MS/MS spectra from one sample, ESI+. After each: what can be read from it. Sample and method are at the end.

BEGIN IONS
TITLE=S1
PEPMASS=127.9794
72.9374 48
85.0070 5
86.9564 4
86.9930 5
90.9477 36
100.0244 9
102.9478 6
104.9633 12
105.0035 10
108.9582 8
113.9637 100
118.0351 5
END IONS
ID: Likely inorganic or metal-containing ion. Estimated probability 0.80. Retention time: 0.6 min.

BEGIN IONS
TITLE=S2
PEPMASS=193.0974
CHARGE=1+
80.0497 23 C5H6N+
86.0602 2 C4H8NO+
101.0252 2
106.0651 3 C7H8N+ loss of C3H5NO2
107.9599 4
110.9754 2
118.0652 3 C8H8N+ loss of C2H5NO2
128.9859 5
129.0200 5
134.0601 24 C8H8NO+ loss of C2H5NO
136.0391 1 C7H6NO2+ loss of C3H7N
146.9965 7
147.0321 2
149.0709 4 C8H9N2O+ loss of C2H4O
151.9379 2
162.0544 2 C9H8NO2+ loss of CH5N
163.0866 3 C9H11N2O+ loss of CH2O
193.0972 100 precursor
END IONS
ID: Tentatively 3-Hydroxycotinine, CN1C(=O)C(O)CC1c1cccnc1 (C10H12N2O2, [M+H]+). Likely class: Pyridines and derivatives. Estimated probability 0.61. Retention time: 0.6 min.
Structure candidates for C10H12N2O2 [M+H]+, most likely first: 3-Hydroxycotinine, CN1C(=O)C(O)CC1c1cccnc1 61% | CC1c2cnccc2C(O)C(=O)N1C (in silico) 4% | none of these 35%

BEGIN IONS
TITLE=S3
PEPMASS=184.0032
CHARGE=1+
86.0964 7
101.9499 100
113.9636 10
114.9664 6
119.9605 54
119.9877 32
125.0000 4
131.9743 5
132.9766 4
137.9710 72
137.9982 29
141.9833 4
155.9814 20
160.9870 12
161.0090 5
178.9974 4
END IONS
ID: Likely inorganic or metal-containing ion. Estimated probability 0.80. Retention time: 0.6 min.

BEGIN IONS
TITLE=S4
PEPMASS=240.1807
89.0598 100 C4H9O2+
90.0630 53
133.0858 22
134.0895 32
177.1122 5 C8H17O4+ loss of C2H9NO
195.1227 21 C8H19O5+ loss of C2H7N
END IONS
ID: Likely 3,6,9,12-Tetraoxatetradecan-1-ol, CCOCCOCCOCCOCCO (C10H22O5, [M+NH4]+). Estimated probability 0.74. Retention time: 0.7 min.
Structure candidates for C10H22O5 [M+NH4]+, most likely first: 3,6,9,12-Tetraoxatetradecan-1-ol, CCOCCOCCOCCOCCO 74% | none of these 26%

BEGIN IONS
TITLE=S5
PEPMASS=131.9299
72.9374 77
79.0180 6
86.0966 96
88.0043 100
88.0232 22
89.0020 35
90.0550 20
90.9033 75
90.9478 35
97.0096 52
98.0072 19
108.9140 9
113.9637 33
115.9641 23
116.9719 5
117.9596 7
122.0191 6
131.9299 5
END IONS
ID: Probably not a sample metabolite as such: iron adduct ion, FeC2H3NCl+. Estimated probability 0.97. Retention time: 0.6 min.

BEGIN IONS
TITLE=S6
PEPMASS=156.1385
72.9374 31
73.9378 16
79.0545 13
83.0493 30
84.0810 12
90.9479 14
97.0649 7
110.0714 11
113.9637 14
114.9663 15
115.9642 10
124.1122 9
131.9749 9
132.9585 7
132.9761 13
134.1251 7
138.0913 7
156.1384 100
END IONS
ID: Tentative composition C9H18NO+. Retention time: 0.7 min.

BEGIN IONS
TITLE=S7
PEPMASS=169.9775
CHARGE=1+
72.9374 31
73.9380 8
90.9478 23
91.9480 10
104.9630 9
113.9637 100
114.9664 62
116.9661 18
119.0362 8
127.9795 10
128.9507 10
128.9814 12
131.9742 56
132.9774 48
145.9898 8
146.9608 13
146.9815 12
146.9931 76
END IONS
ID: Likely inorganic or metal-containing ion. Estimated probability 0.65. Retention time: 0.6 min.

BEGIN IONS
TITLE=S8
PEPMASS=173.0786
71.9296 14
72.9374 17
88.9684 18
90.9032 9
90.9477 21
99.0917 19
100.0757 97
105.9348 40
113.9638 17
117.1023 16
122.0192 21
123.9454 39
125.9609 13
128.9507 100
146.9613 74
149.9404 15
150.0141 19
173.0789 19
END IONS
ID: Likely inorganic or metal-containing ion. Estimated probability 0.80. Retention time: 0.7 min.

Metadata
Organisms in the study include: Homo sapiens, Solanum lycopersicum
Acquired on: Q Exactive
Preparation in this study: Extraction in 70/30 MeOH/water, Oasis HLB SPE, resuspended with amitriptyline internal standard. UHPLC Kinetex C18 or C18 polar column, water/acetonitrile with formic acid, Q Exactive positive mode, data-dependent MS2.
This injection: material: mixture of extracts; method: C18-polar chromatography, positive mode, Q Exactive; extract: 70/30 methanol/water, SPE; group: mixture percent fecal 1_fecal 2_tomato_serum: 0_0_75_25
Project: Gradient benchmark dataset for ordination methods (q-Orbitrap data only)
